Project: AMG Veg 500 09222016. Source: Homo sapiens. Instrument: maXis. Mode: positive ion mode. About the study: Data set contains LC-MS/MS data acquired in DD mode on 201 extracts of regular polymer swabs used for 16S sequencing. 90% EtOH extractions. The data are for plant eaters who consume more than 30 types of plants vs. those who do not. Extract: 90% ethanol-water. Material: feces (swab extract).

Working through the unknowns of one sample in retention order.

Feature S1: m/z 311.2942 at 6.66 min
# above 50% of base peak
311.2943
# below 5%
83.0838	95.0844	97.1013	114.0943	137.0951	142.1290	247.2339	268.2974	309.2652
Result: Best ion formula, uncertain: C20H39O2+.

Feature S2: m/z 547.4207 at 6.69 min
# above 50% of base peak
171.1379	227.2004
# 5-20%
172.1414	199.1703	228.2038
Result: [M+H]+ of C30H58O8; a weak lead is CCCCCCCCCCCC(=O)OCCOCCOCCOCCOCCOC(=O)CCCCCCC or something close to it.
Possible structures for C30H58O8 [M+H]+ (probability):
CCCCCCCCCCCC(=O)OCCOCCOCCOCCOCCOC(=O)CCCCCCC: 0.70
CCCCCCCCCCCC(=O)OCCOCCOCCOCCOCCOC(=O)C(CC)CCCC: 0.08
something else: 0.22
Peaks:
171.1379 C10H19O2+
227.2004 C14H27O2+

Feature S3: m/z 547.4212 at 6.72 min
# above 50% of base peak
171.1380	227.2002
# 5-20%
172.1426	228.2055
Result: [M+H]+ of C30H58O8; a weak lead is CCCCCCCCCCCC(=O)OCCOCCOCCOCCOCCOC(=O)CCCCCCC or something close to it. Likely class: Glycerolipids.
Possible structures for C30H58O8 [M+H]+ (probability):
CCCCCCCCCCCC(=O)OCCOCCOCCOCCOCCOC(=O)CCCCCCC: 0.70
CCCCCCCCCCCC(=O)OCCOCCOCCOCCOCCOC(=O)C(CC)CCCC: 0.08
something else: 0.22
Peaks:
171.1380 C10H19O2+
227.2002 C14H27O2+

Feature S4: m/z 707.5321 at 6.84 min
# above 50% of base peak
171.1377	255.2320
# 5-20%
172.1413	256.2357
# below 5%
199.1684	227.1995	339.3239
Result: Best ion formula, uncertain: C38H75O11+.
Possible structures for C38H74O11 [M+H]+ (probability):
CCCCCCCCCCCCCC(=O)OCCOCCOCCOCCOCCOCCOCCOCCOC(=O)CCCCCCC (in silico): 0.14
something else: 0.86
Peaks:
171.1377 C10H19O2+
199.1684 C12H23O2+
227.1995 C14H27O2+
255.2320 C16H31O2+
339.3239 C22H43O2+

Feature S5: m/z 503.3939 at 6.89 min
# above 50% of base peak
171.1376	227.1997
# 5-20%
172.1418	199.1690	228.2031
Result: [M+H]+ of C28H54O7; a weak lead is CCCCCCCCCCCC(=O)OCCOCCOCCOCCOC(=O)CCCCCCC or something close to it.
Possible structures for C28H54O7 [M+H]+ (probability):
CCCCCCCCCCCC(=O)OCCOCCOCCOCCOC(=O)CCCCCCC: 0.67
something else: 0.33
Peaks:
171.1376 C10H19O2+
199.1690 C12H23O2+
227.1997 C14H27O2+

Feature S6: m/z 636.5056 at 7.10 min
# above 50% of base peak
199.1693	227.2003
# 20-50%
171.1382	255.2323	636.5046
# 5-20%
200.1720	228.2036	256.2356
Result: Likely CCCCCCCCCCCC(=O)OCCOCCOCCOCCOCCOCCOC(=O)CCCCCCCCC or a close isomer (C34H66O9, [M+NH4]+).
Possible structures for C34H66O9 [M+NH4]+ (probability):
CCCCCCCCCCCC(=O)OCCOCCOCCOCCOCCOCCOC(=O)CCCCCCCCC: 0.73
something else: 0.27
Peaks:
171.1382 C10H19O2+
199.1693 C12H23O2+
227.2003 C14H27O2+
255.2323 C16H31O2+
636.5046 C34H70NO9+ (precursor)

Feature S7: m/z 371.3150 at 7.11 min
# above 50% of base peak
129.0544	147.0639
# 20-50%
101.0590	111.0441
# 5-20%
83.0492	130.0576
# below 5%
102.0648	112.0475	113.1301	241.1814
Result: Likely Di(2-ethylhexyl) adipate, CCCCC(CC)COC(=O)CCCCC(=O)OCC(CC)CCCC (C22H42O4, [M+H]+). Likely class: Fatty Acyls.
Possible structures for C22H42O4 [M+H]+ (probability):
Di(2-ethylhexyl) adipate, CCCCC(CC)COC(=O)CCCCC(=O)OCC(CC)CCCC: 0.71
bis(2,2,4-trimethylpentyl) hexanedioate, CC(C)CC(C)(C)COC(=O)CCCCC(=O)OCC(C)(C)CC(C)C: 0.05
Dioctyl adipate, CCCCCCCCOC(=O)CCCCC(=O)OCCCCCCCC: 0.04
something else: 0.20
Peaks:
83.0492 C5H7O+
101.0590 C5H9O2+
111.0441 C6H7O2+
129.0544 C6H9O3+
147.0639 C6H11O4+

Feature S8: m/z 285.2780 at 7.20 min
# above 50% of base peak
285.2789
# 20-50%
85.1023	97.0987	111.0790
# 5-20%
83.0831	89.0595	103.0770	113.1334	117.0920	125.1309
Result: The ion is C18H37O2+.

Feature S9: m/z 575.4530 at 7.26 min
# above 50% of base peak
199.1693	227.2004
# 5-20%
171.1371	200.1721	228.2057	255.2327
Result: Likely CCCCCCCCCCCC(=O)OCCOCCOCCOCCOCCOC(=O)CCCCCCCCC or a close isomer (C32H62O8, [M+H]+).
Possible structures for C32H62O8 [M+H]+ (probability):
CCCCCCCCCCCC(=O)OCCOCCOCCOCCOCCOC(=O)CCCCCCCCC: 0.71
something else: 0.29
Peaks:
171.1371 C10H19O2+
199.1693 C12H23O2+
227.2004 C14H27O2+

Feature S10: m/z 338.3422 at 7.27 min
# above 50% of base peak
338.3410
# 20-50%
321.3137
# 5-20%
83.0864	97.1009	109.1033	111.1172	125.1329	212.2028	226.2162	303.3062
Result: The ion is C22H44NO+. This scan alone may not settle the call.

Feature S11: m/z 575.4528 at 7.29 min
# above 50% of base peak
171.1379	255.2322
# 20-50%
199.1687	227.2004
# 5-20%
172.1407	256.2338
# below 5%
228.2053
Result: Best ion formula, uncertain: C32H63O8+.
Possible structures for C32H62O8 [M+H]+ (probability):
CCCCCCCCCCCCCC(=O)OCCOCCOCCOCCOCCOC(=O)CCCCCCC (in silico): 0.16
something else: 0.84
Peaks:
171.1379 C10H19O2+
199.1687 C12H23O2+
227.2004 C14H27O2+
255.2322 C16H31O2+

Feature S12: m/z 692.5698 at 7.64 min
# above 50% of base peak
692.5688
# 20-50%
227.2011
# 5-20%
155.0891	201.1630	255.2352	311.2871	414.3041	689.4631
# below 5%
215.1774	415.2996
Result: Unknown.

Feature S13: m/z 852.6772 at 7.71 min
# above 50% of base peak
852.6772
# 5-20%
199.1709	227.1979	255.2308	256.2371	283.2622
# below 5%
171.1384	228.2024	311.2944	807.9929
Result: No confident match or formula.

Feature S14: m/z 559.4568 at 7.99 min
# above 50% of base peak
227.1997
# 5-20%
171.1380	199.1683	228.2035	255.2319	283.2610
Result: Best ion formula, uncertain: C32H63O7+.
Possible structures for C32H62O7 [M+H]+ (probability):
CCCCCCCCCCCC(=O)OCCOCCOCCOCCOC(=O)CCCCCCCCCCC: 0.43
something else: 0.57
Peaks:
171.1380 C10H19O2+
199.1683 C12H23O2+
227.1997 C14H27O2+
255.2319 C16H31O2+
283.2610 C18H35O2+

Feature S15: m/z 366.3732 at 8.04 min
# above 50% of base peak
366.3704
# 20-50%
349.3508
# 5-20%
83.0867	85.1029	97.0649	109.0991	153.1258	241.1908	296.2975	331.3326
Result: Best ion formula, uncertain: C24H48NO+.

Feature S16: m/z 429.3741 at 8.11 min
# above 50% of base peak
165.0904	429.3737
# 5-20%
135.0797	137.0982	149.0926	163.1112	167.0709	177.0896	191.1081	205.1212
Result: Best ion formula, uncertain: C29H49O2+.
Peaks:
135.0797 C9H11O+
163.1112 C11H15O+
165.0904 C10H13O2+
177.0896 C11H13O2+
205.1212 C13H17O2+
429.3737 C29H49O2+ (precursor)

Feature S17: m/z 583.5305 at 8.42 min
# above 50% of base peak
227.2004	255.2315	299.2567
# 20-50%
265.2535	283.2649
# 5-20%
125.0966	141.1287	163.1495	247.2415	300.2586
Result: C36H71O5+; most likely C36H70O5 as [M+H]+. No structure assigned.
Peaks:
125.0966 C8H13O+
227.2004 C14H27O2+
247.2415 C18H31+
255.2315 C16H31O2+
299.2567 C18H35O3+

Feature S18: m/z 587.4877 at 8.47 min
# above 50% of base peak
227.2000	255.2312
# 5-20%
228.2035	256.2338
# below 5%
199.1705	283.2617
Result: Best ion formula, uncertain: C34H67O7+.
Peaks:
227.2000 C14H27O2+
255.2312 C16H31O2+

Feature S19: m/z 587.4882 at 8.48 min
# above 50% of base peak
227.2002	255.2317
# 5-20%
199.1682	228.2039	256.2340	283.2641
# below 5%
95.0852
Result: Best ion formula, uncertain: C34H67O7+.
Peaks:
199.1682 C12H23O2+
227.2002 C14H27O2+
255.2317 C16H31O2+

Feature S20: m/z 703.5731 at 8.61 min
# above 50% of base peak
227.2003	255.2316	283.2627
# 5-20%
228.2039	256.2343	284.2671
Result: Likely CCCCCCCCCCCCCCCC(=O)OCCOCCOCCOCCOCCOCCOC(=O)CCCCCCCCCCC or a close isomer (C40H78O9, [M+H]+).
Peaks:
227.2003 C14H27O2+
255.2316 C16H31O2+
283.2627 C18H35O2+

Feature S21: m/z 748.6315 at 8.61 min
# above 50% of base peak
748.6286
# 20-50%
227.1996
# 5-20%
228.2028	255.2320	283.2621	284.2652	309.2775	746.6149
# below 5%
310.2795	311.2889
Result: Likely CCCCCCCCCCCCCCCCCC(=O)OCCOCCOCCOCCOCCOCCOC(=O)CCCCCCCCCCC or a close isomer (C42H82O9, [M+NH4]+).
Peaks:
227.1996 C14H27O2+
255.2320 C16H31O2+
283.2621 C18H35O2+
309.2775 C20H37O2+
748.6286 C42H86NO9+ (precursor)

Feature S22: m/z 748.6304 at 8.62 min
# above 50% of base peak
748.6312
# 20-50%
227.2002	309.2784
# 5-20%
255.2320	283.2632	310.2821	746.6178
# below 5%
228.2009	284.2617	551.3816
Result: Likely CCCCCCCCCCCCCCCCCC(=O)OCCOCCOCCOCCOCCOCCOC(=O)CCCCCCCCCCC or a close isomer (C42H82O9, [M+NH4]+).
Peaks:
227.2002 C14H27O2+
255.2320 C16H31O2+
283.2632 C18H35O2+
309.2784 C20H37O2+
748.6312 C42H86NO9+ (precursor)

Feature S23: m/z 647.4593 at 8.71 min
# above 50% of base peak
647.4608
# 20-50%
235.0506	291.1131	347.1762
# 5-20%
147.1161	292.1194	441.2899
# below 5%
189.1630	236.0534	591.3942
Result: [M+H]+ of C42H63O3P; best candidate, uncertain: Irgafos 168, CC(C)(C)c1ccc(OP(Oc2ccc(C(C)(C)C)cc2C(C)(C)C)Oc2ccc(C(C)(C)C)cc2C(C)(C)C)c(C(C)(C)C)c1.
Possible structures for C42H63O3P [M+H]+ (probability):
Irgafos 168, CC(C)(C)c1ccc(OP(Oc2ccc(C(C)(C)C)cc2C(C)(C)C)Oc2ccc(C(C)(C)C)cc2C(C)(C)C)c(C(C)(C)C)c1: 0.67
tris[2-tert-butyl-4-(2-methylpropyl)phenyl] phosphite, CC(C)Cc1ccc(OP(Oc2ccc(CC(C)C)cc2C(C)(C)C)Oc2ccc(CC(C)C)cc2C(C)(C)C)c(C(C)(C)C)c1: 0.03
something else: 0.30
Peaks:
147.1161 C11H15+
189.1630 C14H21+
235.0506 C12H12O3P+
291.1131 C16H20O3P+
591.3942 C38H56O3P+ (loss of C4H8)
647.4608 C42H64O3P+ (precursor)

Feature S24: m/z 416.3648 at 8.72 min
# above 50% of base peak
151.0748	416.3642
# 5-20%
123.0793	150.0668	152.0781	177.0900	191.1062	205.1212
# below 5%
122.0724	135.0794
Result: Tentative formulas, best first: C24H51NO2P+ (score 0.10, explains 74%).

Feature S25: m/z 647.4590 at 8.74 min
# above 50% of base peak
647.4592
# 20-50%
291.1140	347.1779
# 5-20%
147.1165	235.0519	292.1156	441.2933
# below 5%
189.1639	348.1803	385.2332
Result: C42H64O3P+; most likely C42H63O3P as [M+H]+. No structure assigned. This scan alone may not settle the call.
Possible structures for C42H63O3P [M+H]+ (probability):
Irgafos 168, CC(C)(C)c1ccc(OP(Oc2ccc(C(C)(C)C)cc2C(C)(C)C)Oc2ccc(C(C)(C)C)cc2C(C)(C)C)c(C(C)(C)C)c1: 0.30
tris(3,5-ditert-butylphenyl) phosphite, CC(C)(C)c1cc(OP(Oc2cc(C(C)(C)C)cc(C(C)(C)C)c2)Oc2cc(C(C)(C)C)cc(C(C)(C)C)c2)cc(C(C)(C)C)c1: 0.06
something else: 0.64
Peaks:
147.1165 C11H15+
189.1639 C14H21+
235.0519 C12H12O3P+
347.1779 C27H23+
647.4592 C42H64O3P+ (precursor)

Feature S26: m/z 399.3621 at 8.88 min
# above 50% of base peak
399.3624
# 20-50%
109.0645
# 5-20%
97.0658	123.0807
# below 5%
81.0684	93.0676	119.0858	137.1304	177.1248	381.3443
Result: C28H47O+; most likely C28H46O as [M+H]+. No structure assigned.
Possible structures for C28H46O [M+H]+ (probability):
CCC(C)CCCC(C)C1CCC2C3CCC4=CC(=O)CCC4(C)C3CCC12C: 0.19
campest-4-en-3-one, CC(C)C(C)CCC(C)C1CCC2C3CCC4=CC(=O)CCC4(C)C3CCC12C: 0.18
CC(C)CCCC(C)C1CCC2C3C(C)CC4=CC(=O)CCC4(C)C3CCC12C: 0.07
CCC(CCCC(C)C)C1CCC2C3CCC4=CC(=O)CCC4(C)C3CCC12C: 0.06
CCC(CCCC1CCC2C3CCC4=CC(=O)CCC4(C)C3CCC12C)C(C)C: 0.05
something else: 0.45
Peaks:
109.0645 C7H9O+
119.0858 C9H11+
123.0807 C8H11O+
399.3624 C28H47O+ (precursor)

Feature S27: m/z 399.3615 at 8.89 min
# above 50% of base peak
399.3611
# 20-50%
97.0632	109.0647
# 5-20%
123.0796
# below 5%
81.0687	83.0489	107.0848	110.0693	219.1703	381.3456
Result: [M+H]+ of C28H46O; best candidate, uncertain: campest-4-en-3-one, CC(C)C(C)CCC(C)C1CCC2C3CCC4=CC(=O)CCC4(C)C3CCC12C. Likely class: Steroids and steroid derivatives.
Possible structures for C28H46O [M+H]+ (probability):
campest-4-en-3-one, CC(C)C(C)CCC(C)C1CCC2C3CCC4=CC(=O)CCC4(C)C3CCC12C: 0.65
CCC(C)CCCC(C)C1CCC2C3CCC4=CC(=O)CCC4(C)C3CCC12C: 0.03
something else: 0.32
Peaks:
81.0687 C6H9+
83.0489 C5H7O+
107.0848 C8H11+
109.0647 C7H9O+
123.0796 C8H11O+
399.3611 C28H47O+ (precursor)

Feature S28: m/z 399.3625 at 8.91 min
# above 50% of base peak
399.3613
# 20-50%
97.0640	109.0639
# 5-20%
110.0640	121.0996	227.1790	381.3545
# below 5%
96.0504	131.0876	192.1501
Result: C28H47O+; most likely C28H46O as [M+H]+. No structure assigned.

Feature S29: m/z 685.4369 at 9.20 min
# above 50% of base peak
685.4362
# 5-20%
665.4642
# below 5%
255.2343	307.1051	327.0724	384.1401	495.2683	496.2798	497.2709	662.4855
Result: The ion is C42H63NaO4P+. This ion alone may not settle the call.

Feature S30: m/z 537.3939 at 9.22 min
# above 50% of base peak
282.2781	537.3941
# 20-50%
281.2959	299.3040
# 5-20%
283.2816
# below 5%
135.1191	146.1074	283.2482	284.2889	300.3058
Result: Best ion formula, uncertain: C35H53O4+. This scan alone may not settle the call. Some main peaks are unassigned, so the spectrum may be mixed.
